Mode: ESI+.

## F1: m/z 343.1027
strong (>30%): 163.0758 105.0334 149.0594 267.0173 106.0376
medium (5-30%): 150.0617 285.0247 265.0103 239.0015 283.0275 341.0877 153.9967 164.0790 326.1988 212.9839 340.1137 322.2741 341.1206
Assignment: Reads as calcium adduct ion (CaC18H23O2S+). Observed at 325 s.

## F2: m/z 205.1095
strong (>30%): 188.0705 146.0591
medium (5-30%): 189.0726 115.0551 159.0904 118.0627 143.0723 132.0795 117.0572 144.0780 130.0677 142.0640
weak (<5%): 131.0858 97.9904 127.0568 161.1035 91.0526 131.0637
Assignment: Reads as calcium adduct ion (CaC6H19N3O2+). A better scan would help confirm this. Observed at 78 s.

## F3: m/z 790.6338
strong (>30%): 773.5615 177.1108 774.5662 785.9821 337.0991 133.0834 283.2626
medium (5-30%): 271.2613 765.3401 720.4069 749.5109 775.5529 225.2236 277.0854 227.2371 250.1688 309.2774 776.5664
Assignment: Tentative composition C44H89NO8P+. A better scan would help confirm this. Observed at 413 s.

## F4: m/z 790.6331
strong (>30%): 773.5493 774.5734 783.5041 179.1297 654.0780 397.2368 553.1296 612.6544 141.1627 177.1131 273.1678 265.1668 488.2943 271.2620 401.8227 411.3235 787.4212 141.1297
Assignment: Tentative composition C44H89NO8P+. Observed at 404 s.

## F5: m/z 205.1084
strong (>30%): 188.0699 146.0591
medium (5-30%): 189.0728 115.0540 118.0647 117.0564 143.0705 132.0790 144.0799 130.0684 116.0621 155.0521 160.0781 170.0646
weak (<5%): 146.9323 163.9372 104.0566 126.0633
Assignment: Tentative composition C10H13N4O+. Another ion of the same compound would help confirm this. Observed at 56 s.

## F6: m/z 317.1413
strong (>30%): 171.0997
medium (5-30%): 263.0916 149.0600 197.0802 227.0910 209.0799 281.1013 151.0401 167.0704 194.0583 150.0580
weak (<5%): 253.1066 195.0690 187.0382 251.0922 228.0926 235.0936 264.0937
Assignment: Tentative composition C18H21O5+. A better scan would help confirm this. Observed at 134 s.
Peak assignments: 149.0600 C9H9O2+; 167.0704 C9H11O3+; 171.0997 C9H15O3+; 187.0382 C11H7O3+; 197.0802 C10H13O4+; 209.0799 C11H13O4+; 227.0910 C11H15O5+ (loss of C7H6); 253.1066 C13H17O5+ (loss of C5H4); 263.0916 C14H15O5+ (loss of C4H6)

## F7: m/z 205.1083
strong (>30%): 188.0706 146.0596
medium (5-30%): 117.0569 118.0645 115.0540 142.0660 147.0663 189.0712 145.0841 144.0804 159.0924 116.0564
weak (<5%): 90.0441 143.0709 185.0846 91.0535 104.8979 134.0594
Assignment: Reads as calcium adduct ion (CaC6H19N3O2+). Observed at 61 s.

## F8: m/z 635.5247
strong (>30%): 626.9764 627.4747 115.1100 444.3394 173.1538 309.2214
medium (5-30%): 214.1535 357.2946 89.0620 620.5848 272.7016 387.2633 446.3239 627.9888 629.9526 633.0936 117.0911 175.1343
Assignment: Tentative composition C39H71O6+. A better scan would help confirm this. Observed at 541 s.

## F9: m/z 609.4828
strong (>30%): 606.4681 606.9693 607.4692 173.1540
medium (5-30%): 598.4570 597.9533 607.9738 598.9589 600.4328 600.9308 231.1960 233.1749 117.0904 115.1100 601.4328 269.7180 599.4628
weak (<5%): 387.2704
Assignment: Tentative composition C35H65N2O6+. Another ion of the same compound would help confirm this. Observed at 532 s.

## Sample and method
Sample origin: Homo sapiens
MS platform: maXis
Preparation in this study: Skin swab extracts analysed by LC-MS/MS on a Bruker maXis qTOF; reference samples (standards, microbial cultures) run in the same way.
This injection: material: skin swab
Dataset: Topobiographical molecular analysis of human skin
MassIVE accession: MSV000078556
